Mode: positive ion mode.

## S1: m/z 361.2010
1) 361.2004[100] C21H29O5+ precursor
2) 163.1117[78] C11H15O+
3) 121.0646[14] C8H9O+
4) 81.8941[8]
5) 68.0126[6]
Best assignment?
Tentative composition C21H29O5+. (p = 0.72). Retention 3.9 min.

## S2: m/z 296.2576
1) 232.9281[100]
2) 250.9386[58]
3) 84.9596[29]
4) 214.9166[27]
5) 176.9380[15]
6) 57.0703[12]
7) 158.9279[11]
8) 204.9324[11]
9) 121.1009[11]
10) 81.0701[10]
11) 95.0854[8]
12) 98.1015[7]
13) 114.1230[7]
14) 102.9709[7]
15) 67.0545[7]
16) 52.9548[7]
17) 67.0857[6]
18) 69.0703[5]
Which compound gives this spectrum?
Reads as inorganic or metal-containing ion. (p = 0.80). Retention 4.8 min.

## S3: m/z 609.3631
1) 255.2107[100] C19H27+
2) 273.2207[17] C19H29O+
3) 85.0651[14] C5H9O+
4) 256.2141[13]
5) 397.3136[11]
6) 159.1169[9] C12H15+
7) 467.1984[8]
8) 191.7984[7]
9) 91.9090[7]
Best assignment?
Tentative composition C33H53O10+. (p = 0.72). Retention 5.5 min.

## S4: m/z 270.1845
1) 214.1586[100] C15H20N+
2) 57.0339[16] C3H5O+
3) 270.1841[12] C18H24NO+ precursor
4) 247.1415[9]
5) 168.0627[7]
6) 152.8680[7]
Identity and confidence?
Likely formula C18H23NO ([M+H]+, ion C18H24NO+). (p = 0.77). Retention 6.9 min.

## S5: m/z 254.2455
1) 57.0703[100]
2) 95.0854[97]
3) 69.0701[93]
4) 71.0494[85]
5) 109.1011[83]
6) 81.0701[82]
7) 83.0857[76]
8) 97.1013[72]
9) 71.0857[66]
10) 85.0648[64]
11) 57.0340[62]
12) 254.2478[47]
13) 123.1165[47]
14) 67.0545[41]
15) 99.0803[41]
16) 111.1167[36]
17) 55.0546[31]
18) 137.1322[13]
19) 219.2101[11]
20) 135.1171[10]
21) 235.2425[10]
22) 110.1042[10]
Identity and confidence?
Unassigned. Retention 7.1 min.

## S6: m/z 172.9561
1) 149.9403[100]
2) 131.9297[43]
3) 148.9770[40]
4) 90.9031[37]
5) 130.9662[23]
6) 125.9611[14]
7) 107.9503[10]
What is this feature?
Reads as inorganic or metal-containing ion. (p = 0.80). Retention 7.7 min.

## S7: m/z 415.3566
1) 415.3574[100] C28H47O2+ precursor
2) 119.0854[13] C9H11+
3) 133.1007[11] C10H13+
4) 95.0853[10] C7H11+
5) 81.0702[9] C6H9+
6) 93.0700[9] C7H9+
7) 121.1013[7] C9H13+
8) 105.0699[7] C8H9+
9) 134.0042[7]
10) 95.0730[7]
11) 161.1320[7] C12H17+
12) 82.0663[7]
13) 55.0549[6] C4H7+
14) 101.0108[6]
15) 56.0124[6]
16) 66.8820[6]
Annotation?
Likely formula C28H46O2 ([M+H]+, ion C28H47O2+). Class: Steroids and steroid derivatives. (p = 0.84). Retention 8.2 min.
Ranked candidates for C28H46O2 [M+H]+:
  0.32 Cholesterol Formate, CC(C)CCCC(C)C1CCC2C3CC=C4CC(OC=O)CCC4(C)C3CCC12C
  0.07 CC(C)C(C)C=CC(C)C1CCC2C3CC(=O)C4CC(O)CCC4(C)C3CCC12C
  0.07 CC(CO)CCC=C1OC2CC3C4CCC5CCCCC5(C)C4CCC3(C)C2C1C
  0.03 CC(CCC1(C(C)C)CO1)C1CCC2C3CC=C4CC(O)CCC4(C)C3CCC12C
  0.51 none of these

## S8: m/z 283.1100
1) 241.0970[100] C14H13N2O2+
2) 283.1071[49] C16H15N2O3+ precursor
3) 226.0739[28] C13H10N2O2+•
4) 255.1129[19] C15H15N2O2+
5) 242.1039[17] C14H14N2O2+•
6) 213.1019[16] C13H13N2O+
7) 240.0889[12] C14H12N2O2+•
8) 231.8991[12]
9) 229.0966[11] C13H13N2O2+
10) 212.0927[6]
11) 256.1205[4]
12) 241.1206[4]
13) 259.8938[4]
14) 227.1186[4] C14H15N2O+
15) 236.8785[4]
Identity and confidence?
Likely formula C16H14N2O3 ([M+H]+, ion C16H15N2O3+). (p = 0.75). Retention 8.8 min.

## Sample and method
Sample origin: Homo sapiens
Mass spectrometer: Q Exactive
Sample: material: blood plasma; method: C18 positive mode Q Exactive; sampling clock time: 5:20; time: Visit2; clinical group: sleep deprivation; extract: methanol-water (4:1)
Dataset: ONR Primary - Human-Plasma
Accession: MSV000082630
